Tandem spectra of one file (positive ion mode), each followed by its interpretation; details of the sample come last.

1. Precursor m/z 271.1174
95.0492:522[C6H7O+] 151.0755:169[C9H11O2+] 161.0961:270[C11H13O+] 163.0753:382[C10H11O2+] 165.0912:217[C10H13O2+] 175.1117:230[C12H15O+ loss of CH4O5] 179.0703:214[C10H11O3+ loss of C3H8O3] 179.1068:271[C11H15O2+ loss of C2H4O4] 193.0861:232[C11H13O3+ loss of C2H6O3] 193.1224:316[C12H17O2+ loss of CH2O4] 195.1016:154[C11H15O3+ loss of C2H4O3] 203.1066:214 207.1015:191[C12H15O3+ loss of CH2O2 + H2O] 211.0965:229[C11H15O4+ loss of C2H4O2] 221.0810:163[C12H13O4+ loss of CH6O2] 221.1172:999 239.0915:412[C12H15O5+ loss of CH4O] 239.1277:165
Result: C13H19O6+; most likely C13H18O6 as [M+H]+. No structure assigned. Confidence 0.83. Elutes at 14.2 min.

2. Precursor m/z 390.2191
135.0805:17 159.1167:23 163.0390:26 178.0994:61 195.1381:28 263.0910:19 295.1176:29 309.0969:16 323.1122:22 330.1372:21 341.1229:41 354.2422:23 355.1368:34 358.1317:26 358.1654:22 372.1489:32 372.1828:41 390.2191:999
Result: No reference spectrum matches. No confident formula. Neutral losses: HCl to 354.2422. By mass alone: 159.1167 C12H15+, 135.0805 C9H11O+. Elutes at 14.9 min.

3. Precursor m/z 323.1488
171.1169:291[C13H15+] 175.1118:290[C12H15O+] 189.0912:289[C12H13O2+] 203.1068:461[C13H15O2+] 217.0863:298[C13H13O3+] 217.1225:545[C14H17O2+] 231.1018:406[C14H15O3+ loss of C3H8O3] 231.1380:330[C15H19O2+ loss of C2H4O4] 245.1175:657[C15H17O3+ loss of C2H6O3] 249.1123:308[C14H17O4+ loss of C3H6O2] 259.1330:326[C16H19O3+ loss of CH2O2 + H2O] 263.1277:552[C15H19O4+ loss of C2H4O2] 273.1120:410[C16H17O4+ loss of CH6O2] 277.1438:475[C16H21O4+ loss of CH2O2] 291.1217:607 305.1384:724[C17H21O5+ loss of H2O] 305.1742:413 323.1472:999[C17H23O6+ precursor]
Result: C17H23O6+; most likely C17H22O6 as [M+H]+. No structure assigned. Confidence 0.87. Elutes at 15.4 min.

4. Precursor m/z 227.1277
99.0441:521[C5H7O2+] 109.0648:337[C7H9O+] 109.1012:999[C8H13+] 113.0597:668[C6H9O2+] 123.0805:415[C8H11O+] 125.0961:356[C8H13O+] 127.1118:674[C8H15O+] 135.0805:240[C9H11O+ loss of C3H8O3] 149.0963:298[C10H13O+ loss of C2H6O3] 151.1118:533[C10H15O+ loss of C2H4O3] 163.1118:385[C11H15O+ loss of CH2O2 + H2O] 167.0704:309[C9H11O3+ loss of C3H8O] 191.1068:664[C12H15O2+ loss of 2 H2O] 191.1430:269 195.0654:274 209.1174:714[C12H17O3+ loss of H2O] 209.1537:694 227.1279:264[C12H19O4+ precursor]
Result: C12H19O4+; most likely C12H18O4 as [M+H]+. No structure assigned. Confidence 0.83. Elutes at 12.6 min.
Candidates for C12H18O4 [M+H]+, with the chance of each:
- [(2E,6E)-8-acetyloxyocta-2,6-dienyl] acetate, CC(=O)OCC=CCCC=CCOC(C)=O (0.06)
- 3,7-Dimethyl-2E,6E-decadien-1,10-dioic acid, CC(=CC(=O)O)CCC=C(C)CCC(=O)O (0.04)
- other (0.90)

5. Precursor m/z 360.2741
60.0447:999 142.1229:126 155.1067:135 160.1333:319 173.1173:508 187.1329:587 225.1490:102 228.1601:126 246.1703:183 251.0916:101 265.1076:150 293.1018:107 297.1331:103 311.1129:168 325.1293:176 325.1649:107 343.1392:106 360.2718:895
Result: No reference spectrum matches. Candidate ion formulas, none certain: C19H38NO5+ (score 0.91, explains 56%). Top candidate: [M+H]+ of C19H37NO5. If C19H38NO5+: peaks explained: 246.1703 C12H24NO4+, 228.1601 C12H22NO3+, 187.1329 C10H19O3+, 173.1173 C9H17O3+, 160.1333 C8H18NO2+, 155.1067 C9H15O2+, 142.1229 C8H16NO+, 60.0447 C2H6NO+. Elutes at 14.1 min.

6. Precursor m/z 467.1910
227.1066:557[C15H15O2+] 269.1172:528[C17H17O3+] 283.1332:651[C18H19O3+] 311.1275:756 315.1213:699 329.1382:890[C19H21O5+] 357.1320:771 371.1510:751 375.1429:600 389.1249:611 389.1598:999[C21H25O7+ loss of C2H6O3] 403.1744:629[C22H27O7+ loss of CH2O2 + H2O] 417.1182:566 417.1552:782[C22H25O8+ loss of CH6O2] 431.1700:713[C23H27O8+ loss of 2 H2O] 435.1654:822[C22H27O9+ loss of CH4O] 449.1803:994[C23H29O9+ loss of H2O] 467.1894:731[C23H31O10+ precursor]
Result: C23H31O10+; most likely C23H30O10 as [M+H]+. No structure assigned. Confidence 0.71. Elutes at 15.0 min.

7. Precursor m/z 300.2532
97.0648:24 100.1121:153[C6H14N+] 109.1013:38 114.1278:748[C7H16N+] 123.0806:46[C8H11O+] 154.1226:230[C9H16NO+] 186.1489:999[C10H20NO2+] 219.1009:31 219.1305:41 223.0967:28 226.0530:31 237.1487:28 251.0923:24 251.1273:30 265.1437:57 283.1182:34 283.1541:51 300.2534:200[C17H34NO3+ precursor]
Result: Tentative composition C17H34NO3+. Confidence 0.86. Elutes at 14.4 min.

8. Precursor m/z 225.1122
105.0699:153[C8H9+] 109.0285:169[C6H5O2+] 109.1013:236[C8H13+] 119.0856:360[C9H11+] 121.1012:196[C9H13+] 123.0805:163[C8H11O+] 137.0962:219[C9H13O+ loss of C3H4O3] 147.0805:219[C10H11O+ loss of C2H6O3] 149.0963:134[C10H13O+ loss of C2H4O3] 151.0755:206[C9H11O2+ loss of C3H6O2] 165.0548:146[C9H9O3+ loss of C3H8O] 165.0911:985[C10H13O2+ loss of C2H4O2] 169.0497:211[C8H9O4+ loss of C4H8] 179.1067:227[C11H15O2+ loss of CH2O2] 193.0861:999[C11H13O3+ loss of CH4O] 207.1018:172[C12H15O3+ loss of H2O] 207.1381:406 225.1120:464[C12H17O4+ precursor]
Result: C12H17O4+; most likely C12H16O4 as [M+H]+. No structure assigned. Confidence 0.84. Elutes at 15.2 min.

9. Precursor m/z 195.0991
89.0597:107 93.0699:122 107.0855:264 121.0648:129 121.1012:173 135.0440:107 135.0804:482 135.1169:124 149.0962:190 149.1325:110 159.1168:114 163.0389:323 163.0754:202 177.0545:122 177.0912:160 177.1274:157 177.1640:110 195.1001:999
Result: C9H16NaO3+; most likely C9H16O3 as [M+Na]+. No structure assigned. Elutes at 14.2 min.

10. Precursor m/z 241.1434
107.0492:188[C7H7O+] 121.0648:462[C8H9O+] 121.1013:173[C9H13+] 135.0805:262[C9H11O+] 149.0598:349 163.0754:365[C10H11O2+ loss of C3H10O2] 163.1117:218[C11H15O+ loss of C2H6O3] 167.0703:775[C9H11O3+ loss of C4H10O] 177.1274:171[C12H17O+ loss of CH2O2 + H2O] 181.0860:999[C10H13O3+ loss of C3H8O] 181.1221:160[C11H17O2+ loss of C2H4O2] 191.1067:257[C12H15O2+ loss of CH6O2] 195.1016:268[C11H15O3+ loss of C2H6O] 205.1224:288[C13H17O2+ loss of 2 H2O] 209.0809:939 223.0968:186 223.1329:430[C13H19O3+ loss of H2O] 241.1433:206[C13H21O4+ precursor]
Result: C13H21O4+; most likely C13H20O4 as [M+H]+. No structure assigned. Confidence 0.87. Elutes at 13.3 min.

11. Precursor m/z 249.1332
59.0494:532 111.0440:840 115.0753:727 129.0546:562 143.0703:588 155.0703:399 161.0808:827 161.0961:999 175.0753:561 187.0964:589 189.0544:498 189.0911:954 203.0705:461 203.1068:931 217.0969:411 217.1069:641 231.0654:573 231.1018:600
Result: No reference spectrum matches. No confident formula. Neutral losses: CH4O to 217.1069. By mass alone: 161.0808 C7H13O4+, 143.0703 C7H11O3+, 129.0546 C6H9O3+, 115.0753 C6H11O2+, 59.0494 C3H7O+. Elutes at 12.4 min.

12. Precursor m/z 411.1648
217.0868:670[C13H13O3+] 227.1064:493[C15H15O2+] 255.1019:571 273.1119:591[C16H17O4+] 287.0905:523 287.1282:770[C17H19O4+] 301.1062:545[C17H17O5+] 315.1228:830[C18H19O5+ loss of C2H8O4] 329.1381:660[C19H21O5+ loss of CH6O4] 333.0961:817[C17H17O7+ loss of C3H10O2] 333.1308:659 347.1111:608 347.1473:643 365.1214:520 365.1593:508[C19H25O7+ loss of CH2O2] 375.1430:926[C20H23O7+ loss of 2 H2O] 393.1169:845 393.1530:999
Result: C20H27O9+; most likely C20H26O9 as [M+H]+. No structure assigned. Confidence 0.95. Elutes at 12.6 min.

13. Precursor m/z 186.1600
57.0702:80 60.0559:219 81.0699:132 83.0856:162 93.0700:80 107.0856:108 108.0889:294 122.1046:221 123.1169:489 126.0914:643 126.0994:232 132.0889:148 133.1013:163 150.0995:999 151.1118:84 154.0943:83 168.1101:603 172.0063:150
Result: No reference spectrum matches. No confident formula. By mass alone: 126.0914 C7H12NO+, 83.0856 C6H11+, 81.0699 C6H9+, 57.0702 C4H9+. Elutes at 12.4 min.

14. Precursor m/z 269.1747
123.0805:270[C8H11O+] 135.0805:325[C9H11O+] 144.9817:398 149.0962:485[C10H13O+] 153.0912:272[C9H13O2+] 163.0754:556 163.1118:266[C11H15O+] 177.0911:734 191.1068:890[C12H15O2+ loss of C3H10O2] 195.1016:442[C11H15O3+ loss of C4H10O] 206.9741:315 209.0812:370 209.1174:778[C12H17O3+ loss of C3H8O] 219.1017:580 237.0759:346 237.1123:999 251.1278:400 251.1642:293[C15H23O3+ loss of H2O]
Result: C15H25O4+; most likely C15H24O4 as [M+H]+. No structure assigned. Confidence 0.84. Elutes at 15.4 min.

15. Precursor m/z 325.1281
177.0911:456[C11H13O2+] 191.1067:455[C12H15O2+] 205.0860:660[C12H13O3+] 205.1224:501[C13H17O2+] 215.1066:460[C14H15O2+] 219.1018:599[C13H15O3+] 229.1225:563[C15H17O2+ loss of CH4O5] 233.0810:512[C13H13O4+ loss of C3H8O3] 233.1175:940[C14H17O3+ loss of C2H4O4] 247.0967:653[C14H15O4+ loss of C2H6O3] 247.1331:859[C15H19O3+ loss of CH2O4] 265.1071:803[C14H17O5+ loss of C2H4O2] 275.1278:759 279.1230:475[C15H19O5+ loss of CH2O2] 293.1015:587[C15H17O6+ loss of CH4O] 293.1376:534 307.1538:999 325.1271:587[C16H21O7+ precursor]
Result: The ion is C16H21O7+. Confidence 1.00. Elutes at 15.1 min.

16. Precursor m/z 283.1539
139.0754:645[C8H11O2+] 149.0962:379[C10H13O+] 163.0754:465[C10H11O2+] 177.0910:394[C11H13O2+] 181.0858:523[C10H13O3+] 187.1119:343[C13H15O+ loss of C2H8O4] 191.0704:515 205.0861:498[C12H13O3+ loss of C3H10O2] 205.1223:599[C13H17O2+ loss of C2H6O3] 219.1379:329[C14H19O2+ loss of CH2O2 + H2O] 223.0967:567[C12H15O4+ loss of C3H8O] 223.1329:746[C13H19O3+ loss of C2H4O2] 225.1122:328[C12H17O4+ loss of C3H6O] 233.1174:390[C14H17O3+ loss of CH6O2] 251.0917:553 251.1276:378[C14H19O4+ loss of CH4O] 265.1435:999[C15H21O4+ loss of H2O] 283.1540:648[C15H23O5+ precursor]
Result: The ion is C15H23O5+. This scan alone may not settle the call. Confidence 0.98. Elutes at 15.1 min.

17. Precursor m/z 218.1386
95.0855:67[C7H11+] 103.0542:190[C8H7+] 123.0804:222[C8H11O+ loss of C2H9NO3] 130.0651:112 137.0963:89[C9H13O+ loss of CH7NO3] 141.0912:133[C8H13O2+ loss of C2H7NO2] 151.0754:525[C9H11O2+ loss of CH9NO2] 154.0579:44 155.1068:116[C9H15O2+ loss of CH5NO2] 158.0713:999 160.0872:75 165.0911:83[C10H13O2+ loss of 2 H2O + NH3] 169.0862:98[C9H13O3+ loss of CH7NO] 183.1016:707[C10H15O3+ loss of H2O + NH3] 187.0965:40 190.0859:44 201.1122:299[C10H17O4+ loss of NH3] 204.0768:951
Result: C10H20NO4+; most likely C10H16O4 as [M+NH4]+. No structure assigned. Confidence 0.99. Elutes at 14.1 min.

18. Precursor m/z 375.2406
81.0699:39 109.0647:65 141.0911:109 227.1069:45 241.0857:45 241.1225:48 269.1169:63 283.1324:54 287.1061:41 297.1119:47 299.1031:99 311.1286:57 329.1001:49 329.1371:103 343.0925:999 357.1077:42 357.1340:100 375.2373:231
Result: Reads as calcium adduct ion (CaC16H37N3O4+). Confidence 0.66. Elutes at 12.4 min.

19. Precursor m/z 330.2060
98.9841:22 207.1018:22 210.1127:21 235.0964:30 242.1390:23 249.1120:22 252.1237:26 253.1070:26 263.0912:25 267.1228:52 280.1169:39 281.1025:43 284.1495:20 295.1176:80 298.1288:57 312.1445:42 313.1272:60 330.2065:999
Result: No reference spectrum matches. No confident formula. Elutes at 12.7 min.

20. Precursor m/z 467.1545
81.0336:560[C5H5O+] 140.0389:300 141.0547:865[C7H9O3+] 218.9572:999 297.1132:281[C18H17O4+] 343.1169:331[C19H19O6+] 371.1136:302[C20H19O7+ loss of C2H8O4] 371.1482:286[C21H23O6+ loss of CH4O5] 389.1232:363[C20H21O8+ loss of C2H6O3] 403.1396:381[C21H23O8+ loss of CH2O2 + H2O] 403.1748:328 417.1552:299 421.1497:331[C21H25O9+ loss of CH2O2] 431.1701:372 449.0194:450 449.1448:387[C22H25O10+ loss of H2O] 449.1826:464 467.1569:462[C22H27O11+ precursor]
Result: C22H27O11+; most likely C22H26O11 as [M+H]+. No structure assigned. Confidence 0.86. Elutes at 13.3 min.

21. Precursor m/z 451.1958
111.0441:233[C6H7O2+] 155.0703:722[C8H11O3+] 173.0809:769[C8H13O4+] 217.1071:999[C10H17O5+] 237.1102:160 299.1273:150[C18H19O4+] 327.1225:192 345.1319:150 355.1171:187[C20H19O6+ loss of C3H12O3] 373.1277:230[C20H21O7+ loss of C3H10O2] 373.1641:149[C21H25O6+ loss of C2H6O3] 387.1447:197[C21H23O7+ loss of C2H8O2] 405.1547:179[C21H25O8+ loss of C2H6O] 415.1423:159 415.1754:167[C23H27O7+ loss of 2 H2O] 419.1360:184 433.1501:212 433.2120:267
Result: Tentative composition C23H31O9+. Confidence 0.52. Elutes at 13.9 min.

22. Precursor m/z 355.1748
91.0574:559 189.0912:464[C12H13O2+] 203.1066:459[C13H15O2+] 217.0863:554 231.1019:738 249.1123:490[C14H17O4+] 259.0967:635[C15H15O4+ loss of C3H12O3] 263.1281:399[C15H19O4+ loss of C3H8O3] 275.0235:437 277.1072:893[C15H17O5+ loss of C3H10O2] 285.0098:526 291.1230:731[C16H19O5+ loss of C2H8O2] 295.1162:484 305.1014:652 309.1330:592[C16H21O6+ loss of C2H6O] 319.1177:470 323.1098:414 337.1274:999
Result: C18H27O7+; most likely C18H26O7 as [M+H]+. No structure assigned. Confidence 0.88. Elutes at 13.2 min.

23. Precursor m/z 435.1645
269.1172:297[C17H17O3+] 297.1490:259[C19H21O3+] 311.1634:243[C20H23O3+] 329.1382:334[C19H21O5+] 339.1230:305[C20H19O5+ loss of C2H8O4] 339.1591:309[C21H23O4+ loss of CH4O5] 357.1329:436[C20H21O6+ loss of C2H6O3] 357.1701:350[C21H25O5+ loss of CH2O4] 371.1487:359[C21H23O6+ loss of CH2O2 + H2O] 371.1862:292 375.1430:317[C20H23O7+ loss of C2H4O2] 389.1579:248 399.1458:256 399.1790:328 403.1394:368[C21H23O8+ loss of CH4O] 417.1545:555[C22H25O8+ loss of H2O] 417.1909:438 435.1650:999[C22H27O9+ precursor]
Result: C22H27O9+; most likely C22H26O9 as [M+H]+. No structure assigned. Confidence 0.83. Elutes at 14.7 min.

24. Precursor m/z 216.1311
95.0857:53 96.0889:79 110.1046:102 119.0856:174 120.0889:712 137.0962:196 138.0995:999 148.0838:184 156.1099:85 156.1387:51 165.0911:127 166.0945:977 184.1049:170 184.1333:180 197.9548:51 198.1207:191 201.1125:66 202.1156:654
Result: The ion is C11H19O4+. The selected precursor is its M+1 isotope peak. Elutes at 15.2 min.

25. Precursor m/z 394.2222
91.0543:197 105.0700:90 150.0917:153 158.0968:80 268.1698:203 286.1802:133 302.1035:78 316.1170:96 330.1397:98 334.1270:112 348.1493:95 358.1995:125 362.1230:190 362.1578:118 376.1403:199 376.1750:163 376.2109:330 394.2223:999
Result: Tentative composition C21H32NO6+. The call may need more than this one scan. Elutes at 13.1 min.

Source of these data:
Source given for the study: environmental samples
Run details: method: laboratory 24; material: algae extract 15% in marine DOM; extract: PPL solid-phase extraction
Title: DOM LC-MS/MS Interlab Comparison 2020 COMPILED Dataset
